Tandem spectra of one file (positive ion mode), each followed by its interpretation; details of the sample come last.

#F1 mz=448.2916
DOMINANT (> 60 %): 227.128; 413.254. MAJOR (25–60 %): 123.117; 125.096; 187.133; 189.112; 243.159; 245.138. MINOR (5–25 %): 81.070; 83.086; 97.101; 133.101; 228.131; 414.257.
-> Best ion formula, uncertain: C22H42NO8+. RT 3.4 min.

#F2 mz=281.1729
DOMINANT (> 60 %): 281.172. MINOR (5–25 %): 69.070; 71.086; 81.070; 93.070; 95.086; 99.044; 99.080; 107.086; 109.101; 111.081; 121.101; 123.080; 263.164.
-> Ion formula C14H26NaO4+; adduct and structure open. A better scan would help confirm this. RT 3.3 min.
Possible structures for C14H26O4 [M+Na]+ (probability): Tetradecanedioic acid, O=C(O)CCCCCCCCCCCCC(=O)O 0.14; other 0.86

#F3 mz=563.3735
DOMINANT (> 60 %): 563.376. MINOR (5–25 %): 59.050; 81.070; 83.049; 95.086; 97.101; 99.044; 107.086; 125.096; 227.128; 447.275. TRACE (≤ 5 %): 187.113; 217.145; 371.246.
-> Fragments with one fitting formula: 125.096 C8H13O+, 99.044 C5H7O2+, 97.101 C7H13+, 95.086 C7H11+, 59.050 C3H7O+. RT 3.3 min.

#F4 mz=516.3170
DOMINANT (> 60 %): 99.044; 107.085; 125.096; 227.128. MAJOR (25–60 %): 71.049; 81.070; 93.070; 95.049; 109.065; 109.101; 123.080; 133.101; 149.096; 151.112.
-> Best ion formula, uncertain: C26H46NO9+. RT 3.4 min.
Possible structures for C26H42O9 [M+NH4]+ (probability): Pseudomonic acid D, CC(=CC(=O)OCCCCC=CCCC(=O)O)CC1OCC(CC2OC2C(C)C(C)O)C(O)C1O 0.43; other 0.57

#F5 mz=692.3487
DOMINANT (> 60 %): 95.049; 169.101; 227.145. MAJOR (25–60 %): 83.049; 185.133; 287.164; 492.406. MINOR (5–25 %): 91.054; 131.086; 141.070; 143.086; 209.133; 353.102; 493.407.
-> Fragments with one fitting formula: 169.101 C13H13+, 143.086 C11H11+, 131.086 C10H11+, 95.049 C6H7O+, 83.049 C5H7O+. RT 3.3 min.

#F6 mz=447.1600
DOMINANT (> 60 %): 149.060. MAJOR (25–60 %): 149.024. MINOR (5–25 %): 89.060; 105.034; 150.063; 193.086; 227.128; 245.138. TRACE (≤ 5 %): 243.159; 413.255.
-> Tentative formulas, best first: C18H27N2O11+ (96% of fragment height). Fragments with one fitting formula: 89.060 C4H9O2+. Often a marker: 89.060 (polyethylene glycol unit); isomers are possible. RT 3.3 min.

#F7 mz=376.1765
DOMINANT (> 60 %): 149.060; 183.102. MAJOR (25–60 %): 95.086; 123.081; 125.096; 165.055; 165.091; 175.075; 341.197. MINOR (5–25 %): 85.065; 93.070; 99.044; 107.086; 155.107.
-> Best ion formula, uncertain: C20H26NO6+. A better scan would help confirm this. RT 3.3 min.

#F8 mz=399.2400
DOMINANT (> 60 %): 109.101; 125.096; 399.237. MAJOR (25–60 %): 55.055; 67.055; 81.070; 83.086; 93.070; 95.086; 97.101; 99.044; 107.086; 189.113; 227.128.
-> Best ion formula, uncertain: C21H35O7+. A better scan would help confirm this. RT 3.3 min.

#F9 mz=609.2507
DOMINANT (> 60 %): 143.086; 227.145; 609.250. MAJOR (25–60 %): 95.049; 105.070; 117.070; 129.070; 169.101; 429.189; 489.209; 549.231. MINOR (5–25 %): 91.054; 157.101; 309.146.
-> Ion C28H42NaO13+, likely [M+Na]+ of C28H42O13; structure open. RT 3.3 min.

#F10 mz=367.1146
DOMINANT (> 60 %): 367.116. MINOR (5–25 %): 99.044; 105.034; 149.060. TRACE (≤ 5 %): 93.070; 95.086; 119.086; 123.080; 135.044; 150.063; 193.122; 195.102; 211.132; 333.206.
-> Best ion formula, uncertain: C19H20NaO6+. A better scan would help confirm this. RT 3.4 min.

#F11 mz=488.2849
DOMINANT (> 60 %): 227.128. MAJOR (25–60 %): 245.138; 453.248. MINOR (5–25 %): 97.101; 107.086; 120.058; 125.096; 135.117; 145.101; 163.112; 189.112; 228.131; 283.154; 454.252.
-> Best ion formula, uncertain: C24H42NO9+. This ion alone may not settle the call. RT 3.4 min.

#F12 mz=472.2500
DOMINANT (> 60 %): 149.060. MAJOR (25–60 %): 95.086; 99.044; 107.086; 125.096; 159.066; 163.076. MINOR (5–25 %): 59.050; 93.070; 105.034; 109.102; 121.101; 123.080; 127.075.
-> Best ion formula, uncertain: C21H39NNaO9+. This ion alone may not settle the call. RT 3.2 min.

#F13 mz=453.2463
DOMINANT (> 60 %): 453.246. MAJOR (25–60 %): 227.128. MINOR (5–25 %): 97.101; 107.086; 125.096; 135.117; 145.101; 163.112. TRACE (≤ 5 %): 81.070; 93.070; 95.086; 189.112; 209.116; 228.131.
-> The ion at 227.128 would be the monomer if this is a proton-bound dimer. Tentative formulas, best first: C24H37O8+ (95% of fragment height). Fragments with one fitting formula: 163.112 C11H15O+, 145.101 C11H13+, 135.117 C10H15+, 107.086 C8H11+, 97.101 C7H13+. RT 3.4 min.

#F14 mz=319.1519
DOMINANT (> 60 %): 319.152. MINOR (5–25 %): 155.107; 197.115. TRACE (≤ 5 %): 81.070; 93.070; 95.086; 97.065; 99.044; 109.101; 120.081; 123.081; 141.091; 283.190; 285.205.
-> Fragments with one fitting formula: 155.107 C9H15O2+, 141.091 C8H13O2+, 120.081 C8H10N+, 109.101 C8H13+, 95.086 C7H11+. Often a marker: 120.081 (phenylalanine immonium); isomers are possible. RT 3.3 min.

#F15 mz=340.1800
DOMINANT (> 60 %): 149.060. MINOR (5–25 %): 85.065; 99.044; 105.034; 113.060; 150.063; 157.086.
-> Fragments with one fitting formula: 113.060 C6H9O2+, 99.044 C5H7O2+, 85.065 C5H9O+. RT 3.2 min.

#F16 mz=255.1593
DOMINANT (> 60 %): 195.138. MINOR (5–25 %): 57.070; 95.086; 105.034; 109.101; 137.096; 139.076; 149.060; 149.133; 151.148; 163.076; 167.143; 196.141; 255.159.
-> Ion C14H23O4+, likely [M+H]+ of C14H22O4; structure open. RT 3.3 min.

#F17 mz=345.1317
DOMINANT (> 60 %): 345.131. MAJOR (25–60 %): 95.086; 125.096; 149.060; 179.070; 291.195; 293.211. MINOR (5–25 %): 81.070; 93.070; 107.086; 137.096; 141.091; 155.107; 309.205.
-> Best ion formula, uncertain: C17H22NaO6+. This ion alone may not settle the call. RT 3.2 min.

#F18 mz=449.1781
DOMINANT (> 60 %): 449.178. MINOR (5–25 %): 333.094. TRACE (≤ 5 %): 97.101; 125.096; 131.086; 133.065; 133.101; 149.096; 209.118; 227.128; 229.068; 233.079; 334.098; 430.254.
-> Ion C21H30NaO9+, likely [M+Na]+ of C21H30O9; structure open. This ion alone may not settle the call. RT 3.2 min.

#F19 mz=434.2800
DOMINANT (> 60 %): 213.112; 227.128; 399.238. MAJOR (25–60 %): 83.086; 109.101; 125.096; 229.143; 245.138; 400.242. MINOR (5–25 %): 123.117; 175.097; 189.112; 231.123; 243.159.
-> Fragments with one fitting formula: 125.096 C8H13O+, 123.117 C9H15+, 109.101 C8H13+, 83.086 C6H11+. RT 3.2 min.

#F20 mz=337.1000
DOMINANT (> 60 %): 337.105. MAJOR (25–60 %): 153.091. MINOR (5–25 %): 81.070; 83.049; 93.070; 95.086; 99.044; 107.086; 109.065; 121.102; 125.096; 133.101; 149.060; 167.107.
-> Tentative formulas, best first: C20H18O3P+ (100% of fragment height). Fragments with one fitting formula: 125.096 C8H13O+, 107.086 C8H11+, 99.044 C5H7O2+, 95.086 C7H11+, 83.049 C5H7O+. RT 3.3 min.

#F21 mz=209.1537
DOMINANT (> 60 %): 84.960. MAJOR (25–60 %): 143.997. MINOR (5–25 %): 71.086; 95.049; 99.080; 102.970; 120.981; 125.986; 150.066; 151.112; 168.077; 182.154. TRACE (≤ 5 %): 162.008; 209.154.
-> Ion formula C13H21O2+; adduct and structure open. A better scan would help confirm this. Some main peaks are unassigned, so the spectrum may be mixed. RT 3.3 min.

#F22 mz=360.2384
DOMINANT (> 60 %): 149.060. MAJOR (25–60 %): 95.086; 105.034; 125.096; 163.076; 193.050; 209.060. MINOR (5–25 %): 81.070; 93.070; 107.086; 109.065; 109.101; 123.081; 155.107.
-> Ion C18H34NO6+, likely [M+NH4]+ of C18H30O6; structure open. RT 3.3 min.

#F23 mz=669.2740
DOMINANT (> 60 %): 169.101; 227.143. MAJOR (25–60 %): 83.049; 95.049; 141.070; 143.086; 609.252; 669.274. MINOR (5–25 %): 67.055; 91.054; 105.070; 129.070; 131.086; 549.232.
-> Ion C30H46NaO15+, likely [M+Na]+ of C30H46O15; structure open. This ion alone may not settle the call. RT 3.3 min.

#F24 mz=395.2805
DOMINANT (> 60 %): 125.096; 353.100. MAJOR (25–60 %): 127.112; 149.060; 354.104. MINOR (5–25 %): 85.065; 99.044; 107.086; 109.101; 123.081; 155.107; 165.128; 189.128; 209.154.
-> Best ion formula, uncertain: C23H39O5+. A better scan would help confirm this. RT 3.3 min.

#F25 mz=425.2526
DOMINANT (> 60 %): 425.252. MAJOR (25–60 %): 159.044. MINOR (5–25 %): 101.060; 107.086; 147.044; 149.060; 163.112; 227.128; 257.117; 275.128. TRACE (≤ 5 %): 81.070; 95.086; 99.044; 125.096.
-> Best ion formula, uncertain: C21H38NaO7+. A better scan would help confirm this. RT 3.3 min.

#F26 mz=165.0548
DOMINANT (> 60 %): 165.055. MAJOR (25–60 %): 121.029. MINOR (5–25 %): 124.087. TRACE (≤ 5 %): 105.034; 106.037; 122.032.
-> Best ion formula, uncertain: C9H9O3+. RT 3.3 min.

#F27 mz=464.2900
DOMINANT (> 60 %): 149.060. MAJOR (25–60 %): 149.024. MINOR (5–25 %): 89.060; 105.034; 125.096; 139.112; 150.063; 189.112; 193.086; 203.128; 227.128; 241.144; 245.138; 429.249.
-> Fragments with one fitting formula: 139.112 C9H15O+, 89.060 C4H9O2+. Often a marker: 89.060 (polyethylene glycol unit); isomers are possible. RT 3.2 min.

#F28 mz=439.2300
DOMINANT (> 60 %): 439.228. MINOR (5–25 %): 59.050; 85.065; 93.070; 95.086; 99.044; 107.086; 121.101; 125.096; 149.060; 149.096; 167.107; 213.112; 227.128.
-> Ion C21H36NaO8+, likely [M+Na]+ of C21H36O8; structure open. A better scan would help confirm this. RT 3.2 min.

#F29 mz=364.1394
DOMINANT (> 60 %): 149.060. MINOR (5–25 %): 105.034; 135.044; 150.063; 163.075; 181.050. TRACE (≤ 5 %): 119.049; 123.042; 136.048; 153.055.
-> Ion C18H22NO7+, likely [M+NH4]+ of C18H18O7; structure open. RT 3.4 min.

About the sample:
Organism or sample type: Homo sapiens
Mass spectrometer: Q Exactive
Time: day 9
Material: oral cavity swab
Extract: ethanol-water (9:1)
Method: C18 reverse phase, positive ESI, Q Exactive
Tags: SEED, untargeted metabolomics, fecal
